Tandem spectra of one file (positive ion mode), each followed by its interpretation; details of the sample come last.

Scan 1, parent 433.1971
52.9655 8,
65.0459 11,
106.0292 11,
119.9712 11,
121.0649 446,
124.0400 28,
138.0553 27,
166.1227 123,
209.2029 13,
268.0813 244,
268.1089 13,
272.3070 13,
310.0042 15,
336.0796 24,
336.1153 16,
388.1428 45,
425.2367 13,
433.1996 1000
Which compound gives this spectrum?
By mass alone: 138.0553 C7H8NO2+, 124.0400 C6H6NO2+, 121.0649 C8H9O+. Formula candidates: C22H29N2O7+, score 0.48. tR 3.3 min.

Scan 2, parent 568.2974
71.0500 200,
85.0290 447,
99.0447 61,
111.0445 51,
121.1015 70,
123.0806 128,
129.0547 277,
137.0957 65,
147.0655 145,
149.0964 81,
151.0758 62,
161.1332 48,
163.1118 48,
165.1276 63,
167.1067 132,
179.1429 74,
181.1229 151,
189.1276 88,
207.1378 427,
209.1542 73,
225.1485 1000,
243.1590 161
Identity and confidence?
C25H46NO13+; most likely C25H42O13 as [M+NH4]+. No structure assigned. Estimated probability 0.79. tR 3.5 min.
Fragment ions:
m/z 71.0500 C4H7O+
m/z 85.0290 C4H5O2+
m/z 99.0447 C5H7O2+
m/z 111.0445 C6H7O2+
m/z 121.1015 C9H13+
m/z 123.0806 C8H11O+
m/z 129.0547 C6H9O3+
m/z 137.0957 C9H13O+
m/z 147.0655 C6H11O4+
m/z 149.0964 C10H13O+
m/z 151.0758 C9H11O2+
m/z 161.1332 C12H17+
m/z 163.1118 C11H15O+
m/z 165.1276 C11H17O+
m/z 167.1067 C10H15O2+
m/z 179.1429 C12H19O+
m/z 181.1229 C11H17O2+
m/z 189.1276 C13H17O+
m/z 207.1378 C13H19O2+
m/z 209.1542 C13H21O2+
m/z 225.1485 C13H21O3+
m/z 243.1590 C13H23O4+

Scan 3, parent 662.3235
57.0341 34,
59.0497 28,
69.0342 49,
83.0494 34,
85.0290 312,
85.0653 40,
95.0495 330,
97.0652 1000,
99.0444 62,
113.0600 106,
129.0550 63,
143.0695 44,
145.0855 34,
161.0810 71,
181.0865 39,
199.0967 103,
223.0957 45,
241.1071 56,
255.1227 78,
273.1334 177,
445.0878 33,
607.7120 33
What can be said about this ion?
Formula candidates: C27H52NO17+, score 0.56. If C27H52NO17+: fragments: 273.1334 C13H21O6+, 255.1227 C13H19O5+, 241.1071 C12H17O5+, 223.0957 C12H15O4+, 199.0967 C10H15O4+, 161.0810 C7H13O4+, 143.0695 C7H11O3+, 129.0550 C6H9O3+, 113.0600 C6H9O2+, 99.0444 C5H7O2+, 97.0652 C6H9O+, 95.0495 C6H7O+, 85.0653 C5H9O+, 85.0290 C4H5O2+, 69.0342 C4H5O+. tR 3.6 min.

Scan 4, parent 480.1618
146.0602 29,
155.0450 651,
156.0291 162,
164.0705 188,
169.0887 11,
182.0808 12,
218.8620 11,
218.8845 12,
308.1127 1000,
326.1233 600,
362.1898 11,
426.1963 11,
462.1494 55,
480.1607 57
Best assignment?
Formula candidates: C21H26N3O10+, score 0.64. The first would be C21H25N3O10 as [M+H]+. If C21H26N3O10+: main product ions: 462.1494 C21H24N3O9+, 326.1233 C15H20NO7+, 308.1127 C15H18NO6+, 164.0705 C9H10NO2+, 156.0291 C6H6NO4+, 155.0450 C6H7N2O3+. tR 3.6 min.

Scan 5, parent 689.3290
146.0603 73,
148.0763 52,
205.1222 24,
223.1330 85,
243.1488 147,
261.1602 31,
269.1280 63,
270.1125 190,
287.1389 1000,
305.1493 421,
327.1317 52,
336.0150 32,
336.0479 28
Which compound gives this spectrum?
Formula candidates: C35H49N2O12+, score 0.11. tR 3.6 min.

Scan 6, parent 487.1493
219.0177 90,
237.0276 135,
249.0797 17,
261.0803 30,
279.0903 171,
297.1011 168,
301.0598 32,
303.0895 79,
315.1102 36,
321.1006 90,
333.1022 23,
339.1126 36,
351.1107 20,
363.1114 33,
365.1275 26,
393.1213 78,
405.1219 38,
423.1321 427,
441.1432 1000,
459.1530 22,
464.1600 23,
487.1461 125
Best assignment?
Mass differences fit CH2O2 to 441.1432, CH2O2 + H2O to 423.1321. Formula candidates: C19H27N4O9S+, score 0.18. tR 3.6 min.

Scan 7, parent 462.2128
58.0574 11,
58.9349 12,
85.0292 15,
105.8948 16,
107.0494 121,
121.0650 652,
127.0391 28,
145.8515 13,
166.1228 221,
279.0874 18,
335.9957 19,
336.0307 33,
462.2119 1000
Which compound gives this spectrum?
Formula candidates: C24H32NO8+, score 0.74. If C24H32NO8+: main product ions: 166.1228 C10H16NO+, 127.0391 C6H7O3+, 121.0650 C8H9O+, 107.0494 C7H7O+. tR 3.7 min.

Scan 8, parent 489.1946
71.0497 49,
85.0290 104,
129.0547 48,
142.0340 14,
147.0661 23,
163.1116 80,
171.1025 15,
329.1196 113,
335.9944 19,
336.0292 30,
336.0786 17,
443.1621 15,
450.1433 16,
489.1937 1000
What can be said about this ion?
By mass alone: 171.1025 C9H15O3+, 129.0547 C6H9O3+, 85.0290 C4H5O2+, 71.0497 C4H7O+. tR 3.7 min.

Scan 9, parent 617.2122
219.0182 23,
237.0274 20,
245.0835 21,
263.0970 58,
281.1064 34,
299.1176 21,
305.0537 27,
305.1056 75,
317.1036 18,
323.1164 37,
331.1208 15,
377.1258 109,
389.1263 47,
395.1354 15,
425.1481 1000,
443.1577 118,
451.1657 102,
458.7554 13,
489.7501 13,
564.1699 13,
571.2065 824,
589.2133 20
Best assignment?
Mass differences fit CH2O2 to 571.2065. Formula candidates: C33H33N2O10+, score 0.57. The first would be C33H32N2O10 as [M+H]+. If C33H33N2O10+: peaks explained: 571.2065 C32H31N2O8+, 451.1657 C28H23N2O4+, 425.1481 C26H21N2O4+. tR 3.7 min.

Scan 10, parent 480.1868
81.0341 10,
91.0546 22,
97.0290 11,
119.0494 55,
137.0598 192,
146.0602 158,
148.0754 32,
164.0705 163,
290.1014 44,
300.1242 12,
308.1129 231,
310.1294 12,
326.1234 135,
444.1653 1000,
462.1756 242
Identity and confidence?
C23H30NO10+; most likely C23H29NO10 as [M+H]+. No structure assigned. Estimated probability 0.87. tR 3.7 min.
Fragment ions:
m/z 119.0494 C8H7O+
m/z 137.0598 C8H9O2+
m/z 146.0602 C9H8NO+
m/z 164.0705 C9H10NO2+
m/z 290.1014 C15H16NO5+
m/z 308.1129 C15H18NO6+
m/z 326.1234 C15H20NO7+
m/z 444.1653 C23H26NO8+ (loss of 2 H2O)
m/z 462.1756 C23H28NO9+ (loss of H2O)

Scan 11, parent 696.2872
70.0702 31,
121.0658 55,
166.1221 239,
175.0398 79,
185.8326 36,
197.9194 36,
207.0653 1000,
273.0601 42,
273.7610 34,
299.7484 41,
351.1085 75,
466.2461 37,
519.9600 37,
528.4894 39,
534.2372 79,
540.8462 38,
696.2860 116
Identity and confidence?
Formula candidates: C33H46NO15+, score 0.37. tR 3.8 min.

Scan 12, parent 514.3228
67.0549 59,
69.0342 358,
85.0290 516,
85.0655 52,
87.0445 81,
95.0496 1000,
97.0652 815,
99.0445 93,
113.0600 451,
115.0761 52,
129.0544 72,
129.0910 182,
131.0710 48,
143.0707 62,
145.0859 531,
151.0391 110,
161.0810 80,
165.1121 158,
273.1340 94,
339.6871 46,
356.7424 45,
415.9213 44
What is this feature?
Best ion formula, uncertain: C23H48NO11+. Estimated probability 0.51. tR 3.8 min.
Fragment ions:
m/z 67.0549 C5H7+
m/z 69.0342 C4H5O+
m/z 85.0290 C4H5O2+
m/z 85.0655 C5H9O+
m/z 87.0445 C4H7O2+
m/z 95.0496 C6H7O+
m/z 97.0652 C6H9O+
m/z 99.0445 C5H7O2+
m/z 113.0600 C6H9O2+
m/z 115.0761 C6H11O2+
m/z 129.0544 C6H9O3+
m/z 129.0910 C7H13O2+
m/z 131.0710 C6H11O3+
m/z 143.0707 C7H11O3+
m/z 145.0859 C7H13O3+
m/z 151.0391 C8H7O3+
m/z 161.0810 C7H13O4+
m/z 165.1121 C7H17O4+
m/z 273.1340 C13H21O6+

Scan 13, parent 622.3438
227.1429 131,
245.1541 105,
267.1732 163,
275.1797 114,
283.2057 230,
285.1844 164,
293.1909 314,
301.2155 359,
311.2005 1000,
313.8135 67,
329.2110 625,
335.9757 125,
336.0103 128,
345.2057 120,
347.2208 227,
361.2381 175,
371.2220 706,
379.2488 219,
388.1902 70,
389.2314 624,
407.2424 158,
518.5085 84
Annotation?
Best ion formula, uncertain: C29H52NO13+. Estimated probability 0.83. tR 3.8 min.
Fragment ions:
m/z 227.1429 C16H19O+
m/z 245.1541 C16H21O2+
m/z 275.1797 C21H23+
m/z 283.2057 C20H27O+
m/z 285.1844 C19H25O2+
m/z 293.1909 C21H25O+
m/z 301.2155 C20H29O2+
m/z 311.2005 C21H27O2+
m/z 329.2110 C21H29O3+
m/z 379.2488 C22H35O5+

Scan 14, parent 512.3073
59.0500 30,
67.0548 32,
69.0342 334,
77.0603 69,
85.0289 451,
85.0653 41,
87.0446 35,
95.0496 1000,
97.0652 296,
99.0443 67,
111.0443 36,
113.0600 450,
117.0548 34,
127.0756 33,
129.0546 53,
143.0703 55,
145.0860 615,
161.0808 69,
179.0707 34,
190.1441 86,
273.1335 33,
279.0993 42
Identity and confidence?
C23H46NO11+; most likely C23H42O11 as [M+NH4]+. No structure assigned. Estimated probability 0.86. tR 3.9 min.
Fragment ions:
m/z 69.0342 C4H5O+
m/z 77.0603 C3H9O2+
m/z 85.0289 C4H5O2+
m/z 85.0653 C5H9O+
m/z 95.0496 C6H7O+
m/z 97.0652 C6H9O+
m/z 99.0443 C5H7O2+
m/z 113.0600 C6H9O2+
m/z 129.0546 C6H9O3+
m/z 143.0703 C7H11O3+
m/z 145.0860 C7H13O3+
m/z 161.0808 C7H13O4+
m/z 190.1441 C9H20NO3+

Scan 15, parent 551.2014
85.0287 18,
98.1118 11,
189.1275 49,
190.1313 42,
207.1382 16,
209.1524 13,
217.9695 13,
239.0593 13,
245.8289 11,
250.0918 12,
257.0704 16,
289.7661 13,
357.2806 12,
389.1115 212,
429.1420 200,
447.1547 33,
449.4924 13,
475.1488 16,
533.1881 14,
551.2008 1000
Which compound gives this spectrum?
By mass alone: 85.0287 C4H5O2+. Formula candidates: C21H35N4O11S+, score 0.12; C27H32N2NaO9+, score 0.09. tR 3.9 min.

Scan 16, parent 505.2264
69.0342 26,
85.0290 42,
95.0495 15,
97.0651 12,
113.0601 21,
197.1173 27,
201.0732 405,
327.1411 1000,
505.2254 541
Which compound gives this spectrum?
Best ion formula, uncertain: C21H38NaO12+. This ion alone may not settle the call. Estimated probability 0.75. tR 3.9 min.
Fragment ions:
m/z 85.0290 C4H5O2+
m/z 201.0732 C7H14NaO5+
m/z 327.1411 C14H24NaO7+
m/z 505.2254 precursor

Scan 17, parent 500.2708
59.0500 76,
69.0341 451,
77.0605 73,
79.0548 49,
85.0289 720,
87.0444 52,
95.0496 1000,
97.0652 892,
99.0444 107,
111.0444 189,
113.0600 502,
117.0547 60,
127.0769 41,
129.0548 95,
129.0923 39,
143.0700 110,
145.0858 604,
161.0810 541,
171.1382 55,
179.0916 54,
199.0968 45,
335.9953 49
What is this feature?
Best ion formula, uncertain: C21H42NO12+. Estimated probability 0.77. tR 3.9 min.
Fragment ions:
m/z 59.0500 C3H7O+
m/z 69.0341 C4H5O+
m/z 77.0605 C3H9O2+
m/z 79.0548 C6H7+
m/z 85.0289 C4H5O2+
m/z 87.0444 C4H7O2+
m/z 95.0496 C6H7O+
m/z 97.0652 C6H9O+
m/z 99.0444 C5H7O2+
m/z 111.0444 C6H7O2+
m/z 113.0600 C6H9O2+
m/z 117.0547 C5H9O3+
m/z 129.0548 C6H9O3+
m/z 143.0700 C7H11O3+
m/z 145.0858 C7H13O3+
m/z 161.0810 C7H13O4+
m/z 171.1382 C10H19O2+
m/z 179.0916 C7H15O5+
m/z 199.0968 C10H15O4+

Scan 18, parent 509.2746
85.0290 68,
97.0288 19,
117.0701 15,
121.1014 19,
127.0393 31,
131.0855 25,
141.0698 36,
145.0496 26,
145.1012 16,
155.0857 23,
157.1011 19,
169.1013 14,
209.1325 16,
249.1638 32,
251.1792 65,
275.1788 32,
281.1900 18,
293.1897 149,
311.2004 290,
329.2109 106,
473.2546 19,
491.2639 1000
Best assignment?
Best ion formula, uncertain: C27H41O9+. Estimated probability 0.65. tR 3.9 min.
Candidates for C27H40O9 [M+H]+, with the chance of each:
CC(=O)C1CCC2(O)C3C(=O)C=C4CC(OC5OC(CO)C(O)C(O)C5O)CCC4(C)C3CCC12C (10%)
not listed (90%)
Fragment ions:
m/z 85.0290 C4H5O2+
m/z 251.1792 C19H23+
m/z 311.2004 C21H27O2+
m/z 329.2109 C21H29O3+
m/z 491.2639 C27H39O8+ (loss of H2O)

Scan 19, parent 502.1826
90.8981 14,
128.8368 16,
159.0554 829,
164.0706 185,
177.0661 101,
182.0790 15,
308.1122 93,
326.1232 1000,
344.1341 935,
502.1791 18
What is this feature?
Formula candidates: C24H28N3O9+, score 0.12. tR 4.0 min.

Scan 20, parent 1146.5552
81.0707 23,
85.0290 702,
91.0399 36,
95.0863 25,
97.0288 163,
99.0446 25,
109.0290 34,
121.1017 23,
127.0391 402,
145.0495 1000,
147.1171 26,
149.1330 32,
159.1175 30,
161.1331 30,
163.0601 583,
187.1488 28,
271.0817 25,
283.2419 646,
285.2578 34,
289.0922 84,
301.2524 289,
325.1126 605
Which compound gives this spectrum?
Best ion formula, uncertain: C51H88NO27+. Estimated probability 0.59. tR 4.0 min.
Fragment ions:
m/z 85.0290 C4H5O2+
m/z 97.0288 C5H5O2+
m/z 127.0391 C6H7O3+
m/z 145.0495 C6H9O4+
m/z 163.0601 C6H11O5+
m/z 283.2419 C21H31+
m/z 289.0922 C12H17O8+
m/z 301.2524 C21H33O+
m/z 325.1126 C12H21O10+

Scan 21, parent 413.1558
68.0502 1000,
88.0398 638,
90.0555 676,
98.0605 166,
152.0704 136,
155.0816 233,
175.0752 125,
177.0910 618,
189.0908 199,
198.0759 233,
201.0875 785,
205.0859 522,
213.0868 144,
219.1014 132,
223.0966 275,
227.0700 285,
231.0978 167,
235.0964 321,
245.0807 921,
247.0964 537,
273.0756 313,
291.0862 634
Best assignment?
By mass alone: 98.0605 C5H8NO+, 90.0555 C3H8NO2+, 88.0398 C3H6NO2+, 68.0502 C4H6N+. Formula candidates: C18H25N2O9+, score 0.47. tR 4.1 min.

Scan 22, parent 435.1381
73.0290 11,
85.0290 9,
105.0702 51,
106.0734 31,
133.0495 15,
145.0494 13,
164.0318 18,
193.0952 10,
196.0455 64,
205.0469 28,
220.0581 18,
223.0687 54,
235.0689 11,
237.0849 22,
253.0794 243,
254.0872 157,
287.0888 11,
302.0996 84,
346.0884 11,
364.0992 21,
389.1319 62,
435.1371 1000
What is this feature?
Mass differences fit CH2O2 to 389.1319. By mass alone: 105.0702 C8H9+. tR 4.1 min.

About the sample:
Organism: Stapelia gigantea
Acquired on: Orbitrap Fusion
Material: leaf
Setting: botanical garden, adult live plants
Data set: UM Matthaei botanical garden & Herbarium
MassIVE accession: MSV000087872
